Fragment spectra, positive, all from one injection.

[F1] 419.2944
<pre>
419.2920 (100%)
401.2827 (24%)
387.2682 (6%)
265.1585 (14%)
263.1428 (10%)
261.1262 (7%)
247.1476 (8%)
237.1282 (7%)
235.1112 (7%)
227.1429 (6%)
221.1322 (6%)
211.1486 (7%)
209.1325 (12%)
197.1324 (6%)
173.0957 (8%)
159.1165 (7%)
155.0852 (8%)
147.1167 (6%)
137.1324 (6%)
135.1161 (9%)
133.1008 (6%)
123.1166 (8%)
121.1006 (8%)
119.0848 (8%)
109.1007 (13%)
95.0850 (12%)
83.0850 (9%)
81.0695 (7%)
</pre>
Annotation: Best ion formula, uncertain: C29H39O2+. A better scan would help confirm this. Estimated probability 0.90. Observed at 656 s.
Peak formulas, by exact mass: 81.0695 C6H9+; 83.0850 C6H11+; 95.0850 C7H11+; 109.1007 C8H13+; 119.0848 C9H11+; 121.1006 C9H13+; 123.1166 C9H15+; 133.1008 C10H13+; 135.1161 C10H15+; 137.1324 C10H17+; 147.1167 C11H15+; 155.0852 C12H11+; 159.1165 C12H15+; 173.0957 C12H13O+; 197.1324 C15H17+; 209.1325 C16H17+; 221.1322 C17H17+ (C12H22O2 lost); 227.1429 C16H19O+ (C13H20O lost); 235.1112 C17H15O+ (C12H24O lost); 247.1476 C19H19+ (C10H20O2 lost); 261.1262 C19H17O+ (C10H22O lost); 263.1428 C19H19O+ (C10H20O lost); 265.1585 C19H21O+ (C10H18O lost); 401.2827 C29H37O+ (H2O lost); 419.2920 precursor

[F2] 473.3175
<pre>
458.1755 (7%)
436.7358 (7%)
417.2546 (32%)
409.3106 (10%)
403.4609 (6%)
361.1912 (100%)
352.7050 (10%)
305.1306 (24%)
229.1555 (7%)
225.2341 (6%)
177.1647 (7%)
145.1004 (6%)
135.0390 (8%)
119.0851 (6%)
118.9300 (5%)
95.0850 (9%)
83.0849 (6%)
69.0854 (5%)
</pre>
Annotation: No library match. No confident formula. Neutral losses: C4H8 to 417.2546. Low-mass fragments fit 145.1004 C11H13+, 119.0851 C9H11+, 95.0850 C7H11+, 83.0849 C6H11+. Observed at 685 s.

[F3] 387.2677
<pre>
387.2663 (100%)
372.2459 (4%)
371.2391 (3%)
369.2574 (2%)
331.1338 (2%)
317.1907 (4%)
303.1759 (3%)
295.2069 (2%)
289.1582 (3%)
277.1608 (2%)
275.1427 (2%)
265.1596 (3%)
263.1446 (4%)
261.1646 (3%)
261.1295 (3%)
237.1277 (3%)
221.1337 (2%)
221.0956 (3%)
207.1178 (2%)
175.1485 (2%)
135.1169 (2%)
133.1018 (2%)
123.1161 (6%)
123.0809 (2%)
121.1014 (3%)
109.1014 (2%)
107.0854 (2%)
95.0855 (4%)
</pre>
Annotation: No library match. No confident formula. Low-mass fragments fit 123.1161 C9H15+, 107.0854 C8H11+, 95.0855 C7H11+. Observed at 686 s.

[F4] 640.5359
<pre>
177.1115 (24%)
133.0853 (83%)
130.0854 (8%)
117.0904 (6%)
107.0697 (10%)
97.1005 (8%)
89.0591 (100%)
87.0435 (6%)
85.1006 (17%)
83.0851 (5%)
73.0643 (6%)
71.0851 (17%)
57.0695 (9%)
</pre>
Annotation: Tentatively CCCCCCCCCCCCCCCCCCOCCOCCOCCOCCOCCOCCOCCOCCO or a related isomer (C34H70O9, [M+NH4]+). Estimated probability 0.60. Observed at 708 s.
Peak formulas, by exact mass: 57.0695 C4H9+; 71.0851 C5H11+; 73.0643 C4H9O+; 83.0851 C6H11+; 85.1006 C6H13+; 87.0435 C4H7O2+; 97.1005 C7H13+; 107.0697 C4H11O3+; 117.0904 C6H13O2+
Structure candidates for C34H70O9 [M+NH4]+, most likely first: CCCCCCCCCCCCCCCCCCOCCOCCOCCOCCOCCOCCOCCOCCO: 0.60; none of these: 0.40

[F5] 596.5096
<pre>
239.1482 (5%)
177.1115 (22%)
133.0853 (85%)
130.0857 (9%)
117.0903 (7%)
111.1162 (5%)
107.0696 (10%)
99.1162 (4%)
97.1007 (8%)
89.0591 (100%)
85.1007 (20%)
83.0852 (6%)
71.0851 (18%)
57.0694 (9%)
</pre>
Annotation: Tentatively CCCCCCCCCCCCCCCCCCOCCOCCOCCOCCOCCOCCOCCO or a related isomer (C32H66O8, [M+NH4]+). Estimated probability 0.50. Observed at 710 s.
Peak formulas, by exact mass: 57.0694 C4H9+; 71.0851 C5H11+; 83.0852 C6H11+; 85.1007 C6H13+; 97.1007 C7H13+; 99.1162 C7H15+; 107.0696 C4H11O3+; 111.1162 C8H15+; 117.0903 C6H13O2+; 239.1482 C10H23O6+
Structure candidates for C32H66O8 [M+NH4]+, most likely first: CCCCCCCCCCCCCCCCCCOCCOCCOCCOCCOCCOCCOCCO: 0.50; none of these: 0.50

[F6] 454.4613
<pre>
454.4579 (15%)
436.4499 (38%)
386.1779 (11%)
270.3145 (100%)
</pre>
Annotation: Best ion formula, uncertain: C29H60NO2+. Estimated probability 0.88. Observed at 734 s.
Peak formulas, by exact mass: 270.3145 C18H40N+ (C11H20O2 lost); 436.4499 C29H58NO+ (H2O lost); 454.4579 precursor

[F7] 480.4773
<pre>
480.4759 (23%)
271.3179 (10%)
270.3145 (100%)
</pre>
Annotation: Best ion formula, uncertain: C31H62NO2+. Estimated probability 0.85. Observed at 782 s.
Peak formulas, by exact mass: 270.3145 C18H40N+; 480.4759 precursor

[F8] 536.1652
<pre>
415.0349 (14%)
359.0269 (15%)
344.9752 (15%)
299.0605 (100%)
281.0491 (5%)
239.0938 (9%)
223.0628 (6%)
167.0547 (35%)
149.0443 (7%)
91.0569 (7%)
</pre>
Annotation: Likely siloxane background ion. Estimated probability 0.95. Observed at 787 s.

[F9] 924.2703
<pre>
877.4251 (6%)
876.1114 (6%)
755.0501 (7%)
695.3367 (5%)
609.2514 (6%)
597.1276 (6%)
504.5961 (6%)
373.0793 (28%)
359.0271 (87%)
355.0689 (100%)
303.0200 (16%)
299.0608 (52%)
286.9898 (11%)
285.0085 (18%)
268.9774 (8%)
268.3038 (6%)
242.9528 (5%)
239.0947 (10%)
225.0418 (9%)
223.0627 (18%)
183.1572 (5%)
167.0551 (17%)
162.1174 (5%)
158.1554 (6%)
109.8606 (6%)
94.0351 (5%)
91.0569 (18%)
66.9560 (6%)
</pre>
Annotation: Likely siloxane background ion. Estimated probability 0.95. Observed at 833 s.

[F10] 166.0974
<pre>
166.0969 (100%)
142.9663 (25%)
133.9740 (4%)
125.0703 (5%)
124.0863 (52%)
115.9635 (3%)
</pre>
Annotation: C8H12N3O+; most likely C8H11N3O as [M+H]+. No structure assigned. Estimated probability 0.87. Observed at 837 s.
Peak formulas, by exact mass: 124.0863 C6H10N3+ (C2H2O lost); 125.0703 C6H9N2O+ (C2H3N lost); 166.0969 precursor
Structure candidates for C8H11N3O [M+H]+, most likely first: N-(2,5-dimethylpyrimidin-4-yl)acetamide, CC(=O)Nc1nc(C)ncc1C (in silico): 0.08; N-(4,6-dimethylpyrimidin-2-yl)acetamide, CC(=O)Nc1nc(C)cc(C)n1: 0.04; none of these: 0.88

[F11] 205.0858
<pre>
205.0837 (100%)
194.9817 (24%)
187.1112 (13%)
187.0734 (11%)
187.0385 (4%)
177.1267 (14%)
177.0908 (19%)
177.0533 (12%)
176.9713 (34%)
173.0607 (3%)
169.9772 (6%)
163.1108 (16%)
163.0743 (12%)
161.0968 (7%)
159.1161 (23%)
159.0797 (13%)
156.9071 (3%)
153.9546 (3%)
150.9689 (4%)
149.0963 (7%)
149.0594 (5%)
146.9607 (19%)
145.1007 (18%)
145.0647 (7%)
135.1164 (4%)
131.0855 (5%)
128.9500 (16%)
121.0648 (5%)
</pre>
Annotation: Composition C12H13O3+; not identified further. A better scan would help confirm this. Observed at 891 s.

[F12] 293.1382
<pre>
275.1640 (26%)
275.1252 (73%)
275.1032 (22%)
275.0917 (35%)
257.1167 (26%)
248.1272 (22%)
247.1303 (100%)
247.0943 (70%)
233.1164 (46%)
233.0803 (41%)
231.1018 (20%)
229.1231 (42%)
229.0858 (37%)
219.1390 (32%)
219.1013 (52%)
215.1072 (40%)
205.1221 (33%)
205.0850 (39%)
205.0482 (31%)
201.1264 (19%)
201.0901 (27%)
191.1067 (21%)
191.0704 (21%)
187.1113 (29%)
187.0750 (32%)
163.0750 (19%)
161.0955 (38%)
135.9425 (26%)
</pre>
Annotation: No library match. No confident formula. Neutral losses: 2 H2O to 257.1167, C2H4O2 to 233.1164, C5H8O4 to 161.0955. Observed at 938 s.

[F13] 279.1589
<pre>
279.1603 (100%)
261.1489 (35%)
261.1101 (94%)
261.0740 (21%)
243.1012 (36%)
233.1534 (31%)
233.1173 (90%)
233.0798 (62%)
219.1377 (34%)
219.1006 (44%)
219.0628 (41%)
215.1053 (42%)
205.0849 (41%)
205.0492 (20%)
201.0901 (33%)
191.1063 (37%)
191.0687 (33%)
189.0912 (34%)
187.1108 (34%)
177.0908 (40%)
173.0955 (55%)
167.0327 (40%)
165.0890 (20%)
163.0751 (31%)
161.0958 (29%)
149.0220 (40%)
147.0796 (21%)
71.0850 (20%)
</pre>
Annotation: C16H23O4+; most likely C16H22O4 as [M+H]+. No structure assigned. Estimated probability 0.85. Observed at 952 s.
Peak formulas, by exact mass: 71.0850 C5H11+; 147.0796 C10H11O+ (C6H12O3 lost); 149.0220 C8H5O3+ (C8H18O lost); 161.0958 C11H13O+ (C5H10O3 lost); 163.0751 C10H11O2+ (C6H12O2 lost); 167.0327 C8H7O4+ (C8H16 lost); 173.0955 C12H13O+ (C4H10O3 lost); 177.0908 C11H13O2+ (C5H10O2 lost); 187.1108 C13H15O+ (C3H8O3 lost); 189.0912 C12H13O2+ (C4H10O2 lost); 191.0687 C11H11O3+ (C5H12O lost); 191.1063 C12H15O2+ (C4H8O2 lost); 201.0901 C13H13O2+ (C3H10O2 lost); 205.0849 C12H13O3+ (C4H10O lost); 215.1053 C14H15O2+ (C2H8O2 lost); 219.1006 C13H15O3+ (C3H8O lost); 219.1377 C14H19O2+ (C2H4O2 lost); 233.1173 C14H17O3+ (C2H6O lost); 233.1534 C15H21O2+ (CH2O2 lost); 279.1603 precursor
Structure candidates for C16H22O4 [M+H]+, most likely first: Dibutyl phthalate, CCCCOC(=O)c1ccccc1C(=O)OCCCC: 0.13; none of these: 0.87

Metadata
Source given for the study: environmental samples
Instrument: LTQ Orbitrap Elite
Preparation in this study: Seawater dissolved organic matter extracted by PPL solid-phase extraction; DDA LC-MS/MS in positive mode on an LTQ Orbitrap Elite.
Study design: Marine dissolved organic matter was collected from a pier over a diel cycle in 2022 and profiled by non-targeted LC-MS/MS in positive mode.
Setting: coastal pier, diel sampling
Extract: PPL solid-phase extraction
Method: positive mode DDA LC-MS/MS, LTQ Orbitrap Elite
Material: seawater dissolved organic matter
Dataset: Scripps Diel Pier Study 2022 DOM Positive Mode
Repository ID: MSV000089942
